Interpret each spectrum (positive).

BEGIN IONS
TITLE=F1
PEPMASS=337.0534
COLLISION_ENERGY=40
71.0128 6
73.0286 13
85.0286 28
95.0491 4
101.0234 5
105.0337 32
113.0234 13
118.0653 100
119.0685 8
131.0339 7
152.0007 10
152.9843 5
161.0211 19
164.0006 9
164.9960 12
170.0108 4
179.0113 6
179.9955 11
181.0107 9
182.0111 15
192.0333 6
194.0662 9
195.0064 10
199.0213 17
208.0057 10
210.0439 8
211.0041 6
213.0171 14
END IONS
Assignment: Losses from the precursor: C6H8O6 to 161.0211. Small ions: 131.0339 C5H7O4+, 118.0653 C8H8N+, 113.0234 C5H5O3+, 85.0286 C4H5O2+, 73.0286 C3H5O2+, 71.0128 C3H3O2+.

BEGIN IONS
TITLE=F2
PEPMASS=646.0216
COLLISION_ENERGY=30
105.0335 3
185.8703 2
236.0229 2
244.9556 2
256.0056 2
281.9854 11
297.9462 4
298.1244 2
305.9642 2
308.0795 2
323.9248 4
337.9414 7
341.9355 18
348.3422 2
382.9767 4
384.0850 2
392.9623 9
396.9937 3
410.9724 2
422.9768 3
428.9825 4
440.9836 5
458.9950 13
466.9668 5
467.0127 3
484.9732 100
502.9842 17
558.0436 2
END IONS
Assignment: Reads as inorganic or metal-containing ion. Confidence 0.65.

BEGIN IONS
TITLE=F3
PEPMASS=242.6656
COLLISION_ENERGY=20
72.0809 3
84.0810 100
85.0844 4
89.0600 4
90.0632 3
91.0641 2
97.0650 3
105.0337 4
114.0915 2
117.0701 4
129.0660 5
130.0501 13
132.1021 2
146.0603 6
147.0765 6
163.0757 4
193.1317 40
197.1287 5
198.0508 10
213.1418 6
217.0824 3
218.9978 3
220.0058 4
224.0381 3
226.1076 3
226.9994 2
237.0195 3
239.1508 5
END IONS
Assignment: No annotation.

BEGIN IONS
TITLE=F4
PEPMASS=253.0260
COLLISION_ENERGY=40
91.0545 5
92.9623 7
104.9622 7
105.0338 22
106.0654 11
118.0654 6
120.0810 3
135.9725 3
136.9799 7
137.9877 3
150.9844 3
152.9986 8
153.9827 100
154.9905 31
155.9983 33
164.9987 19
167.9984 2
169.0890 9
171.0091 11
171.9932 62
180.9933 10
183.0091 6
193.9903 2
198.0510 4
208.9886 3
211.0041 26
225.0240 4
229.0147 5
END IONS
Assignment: Unassigned.

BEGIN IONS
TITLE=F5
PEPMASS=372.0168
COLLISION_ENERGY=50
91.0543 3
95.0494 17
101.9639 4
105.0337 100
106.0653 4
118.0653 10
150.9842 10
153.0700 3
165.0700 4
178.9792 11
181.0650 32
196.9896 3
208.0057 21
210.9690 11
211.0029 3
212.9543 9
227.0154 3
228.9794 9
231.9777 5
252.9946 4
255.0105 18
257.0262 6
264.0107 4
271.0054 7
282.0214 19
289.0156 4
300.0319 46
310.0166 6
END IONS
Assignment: Reads as metal adduct ion. Confidence 0.53.

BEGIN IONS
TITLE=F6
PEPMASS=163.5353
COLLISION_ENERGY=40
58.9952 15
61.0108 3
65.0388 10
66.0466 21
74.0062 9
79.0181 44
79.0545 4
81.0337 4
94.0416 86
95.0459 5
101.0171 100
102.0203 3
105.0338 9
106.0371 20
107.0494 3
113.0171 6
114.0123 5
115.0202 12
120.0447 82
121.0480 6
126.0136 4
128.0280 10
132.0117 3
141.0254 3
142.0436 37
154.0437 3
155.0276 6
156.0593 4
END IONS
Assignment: No annotation.

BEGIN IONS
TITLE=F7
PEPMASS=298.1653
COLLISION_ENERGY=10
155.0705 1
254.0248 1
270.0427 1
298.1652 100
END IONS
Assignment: The ion is C15H24NO5+. A better scan would help confirm this.

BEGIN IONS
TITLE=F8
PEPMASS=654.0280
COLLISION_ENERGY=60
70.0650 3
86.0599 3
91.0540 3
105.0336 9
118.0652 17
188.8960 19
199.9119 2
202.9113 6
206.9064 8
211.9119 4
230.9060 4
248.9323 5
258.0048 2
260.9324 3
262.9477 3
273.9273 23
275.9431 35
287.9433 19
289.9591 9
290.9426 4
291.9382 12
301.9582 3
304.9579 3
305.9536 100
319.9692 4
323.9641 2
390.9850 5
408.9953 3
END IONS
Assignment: Reads as inorganic or metal-containing ion. Confidence 0.80.

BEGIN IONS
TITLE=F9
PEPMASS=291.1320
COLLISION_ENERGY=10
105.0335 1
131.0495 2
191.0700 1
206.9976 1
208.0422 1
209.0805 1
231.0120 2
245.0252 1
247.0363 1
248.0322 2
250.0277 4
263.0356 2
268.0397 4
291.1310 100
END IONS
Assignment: Ion formula probably C13H20N2NaO4+. A better scan would help confirm this.

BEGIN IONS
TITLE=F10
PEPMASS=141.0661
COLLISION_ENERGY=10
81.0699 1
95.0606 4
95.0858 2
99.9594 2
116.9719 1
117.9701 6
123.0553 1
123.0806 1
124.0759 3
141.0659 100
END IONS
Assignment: C6H9N2O2+; most likely C6H8N2O2 as [M+H]+. No structure assigned.

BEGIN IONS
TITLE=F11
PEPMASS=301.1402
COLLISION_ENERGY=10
118.0655 8 C8H8N+
129.0662 17 C5H9N2O2+
130.0503 11 C5H8NO3+
137.0600 9 C8H9O2+
147.0768 13 C5H11N2O3+
172.0973 16 C8H14NO3+
207.0633 11
216.0138 13
234.0246 24
236.0237 7
237.0271 7
238.1078 5 C12H16NO4+ (loss of CH5NO2)
254.0342 4
255.0376 4
255.1347 4 C12H19N2O4+ (loss of CH2O2)
256.1187 7 C12H18NO5+ (loss of CH3NO)
260.0038 6
260.0432 5
265.1189 37 C13H17N2O4+ (loss of 2 H2O)
266.1028 6 C13H16NO5+ (loss of H2O + NH3)
273.0414 6
275.0506 25
276.0463 45
283.1295 43 C13H19N2O5+ (loss of H2O)
284.1135 23 C13H18NO6+ (loss of NH3)
284.1791 4
299.0490 8
301.1407 100 C13H21N2O6+ precursor
END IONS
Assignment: C13H21N2O6+; most likely C13H20N2O6 as [M+H]+. No structure assigned. A better scan would help confirm this. Confidence 0.82.

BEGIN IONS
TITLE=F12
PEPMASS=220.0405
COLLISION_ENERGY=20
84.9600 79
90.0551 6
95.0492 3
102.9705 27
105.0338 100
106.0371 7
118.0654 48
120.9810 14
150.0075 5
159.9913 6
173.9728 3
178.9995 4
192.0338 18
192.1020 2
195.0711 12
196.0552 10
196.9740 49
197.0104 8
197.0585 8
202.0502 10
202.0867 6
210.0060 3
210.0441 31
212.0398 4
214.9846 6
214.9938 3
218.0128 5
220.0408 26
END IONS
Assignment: Small ions: 90.0551 C3H8NO2+.

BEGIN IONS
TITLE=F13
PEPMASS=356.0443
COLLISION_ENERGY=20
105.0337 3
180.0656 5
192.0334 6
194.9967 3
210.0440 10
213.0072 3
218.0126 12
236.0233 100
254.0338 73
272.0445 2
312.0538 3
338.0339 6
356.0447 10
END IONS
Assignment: Candidate ion formulas, none certain: C14H14NO8S+, score 0.54. The first would be C14H13NO8S as [M+H]+. Assuming C14H14NO8S+: assigned ions: 338.0339 C14H12NO7S+, 236.0233 C7H10NO6S+, 218.0126 C7H8NO5S+, 192.0334 C6H10NO4S+, 180.0656 C9H10NO3+.

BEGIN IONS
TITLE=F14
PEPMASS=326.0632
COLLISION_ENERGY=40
61.0108 5 C2H5S+
86.0062 10 C3H4NS+
95.0494 6 C6H7O+
101.9639 6 C2NO2S+
110.0603 8 C6H8NO+
113.0171 13 C4H5N2S+
115.0327 6 C4H7N2S+
118.0654 17 C8H8N+
119.0688 13
125.0059 16 C6H5OS+
128.0280 26 C4H6N3S+
132.0117 21 C4H6NO2S+
139.0327 100 C6H7N2S+
147.0049 6 C4H7N2S2+
150.9844 10
151.9881 5
154.0436 25 C6H8N3S+
156.0593 19 C6H10N3S+
168.0481 34 C8H10NOS+
174.0157 7 C5H8N3S2+
194.0386 9 C8H8N3OS+
200.0492 7 C7H10N3O2S+
208.0059 18 C9H6NO3S+
209.0091 19 C10H9OS2+
233.0370 9
246.0448 5
261.0319 5
265.0520 8
END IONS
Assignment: C13H16N3O3S2+; most likely C13H15N3O3S2 as [M+H]+. No structure assigned. Confidence 0.85.

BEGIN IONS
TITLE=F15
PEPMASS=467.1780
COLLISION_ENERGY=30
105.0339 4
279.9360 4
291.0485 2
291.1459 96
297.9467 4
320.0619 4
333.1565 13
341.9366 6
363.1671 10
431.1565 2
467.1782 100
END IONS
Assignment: Candidate ion formulas, none certain: C20H27N4O9+, score 0.59. The first would be C20H26N4O9 as [M+H]+. Assuming C20H27N4O9+: assigned ions: 363.1671 C17H23N4O5+, 333.1565 C16H21N4O4+, 291.1459 C14H19N4O3+, 105.0339 C7H5O+. Losses from the precursor: C6H8O6 to 291.1459.

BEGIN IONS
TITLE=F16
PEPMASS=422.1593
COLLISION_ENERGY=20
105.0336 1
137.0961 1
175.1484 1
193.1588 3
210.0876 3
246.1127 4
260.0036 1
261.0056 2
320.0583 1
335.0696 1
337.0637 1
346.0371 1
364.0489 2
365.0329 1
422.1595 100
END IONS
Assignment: Candidate ion formulas, none certain: C16H28N3O8S+, score 0.16. Small ions: 137.0961 C9H13O+.

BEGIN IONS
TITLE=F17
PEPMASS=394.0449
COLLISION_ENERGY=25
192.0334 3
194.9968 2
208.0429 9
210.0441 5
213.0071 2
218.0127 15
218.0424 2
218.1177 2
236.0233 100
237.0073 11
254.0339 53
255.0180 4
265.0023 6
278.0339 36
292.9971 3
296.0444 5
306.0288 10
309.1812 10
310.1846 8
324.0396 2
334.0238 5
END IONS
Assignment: Candidate ion formulas, none certain: C13H16NO11S+, score 0.14. Losses from the precursor: C6H8O6 to 218.0127.

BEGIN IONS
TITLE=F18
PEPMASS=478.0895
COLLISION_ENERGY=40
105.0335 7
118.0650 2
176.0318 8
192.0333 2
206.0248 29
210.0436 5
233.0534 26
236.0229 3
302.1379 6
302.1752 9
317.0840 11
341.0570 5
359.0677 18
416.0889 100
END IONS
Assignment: Unassigned.

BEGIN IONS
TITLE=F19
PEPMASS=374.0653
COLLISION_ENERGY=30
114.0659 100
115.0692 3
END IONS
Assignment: Candidate ion formulas, none certain: C13H16N3O8S+, score 0.64; C16H13ClN5O4+, score 0.09. The first would be C13H15N3O8S as [M+H]+. Small ions: 114.0659 C4H8N3O+.

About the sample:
Study organism: Homo sapiens
Title: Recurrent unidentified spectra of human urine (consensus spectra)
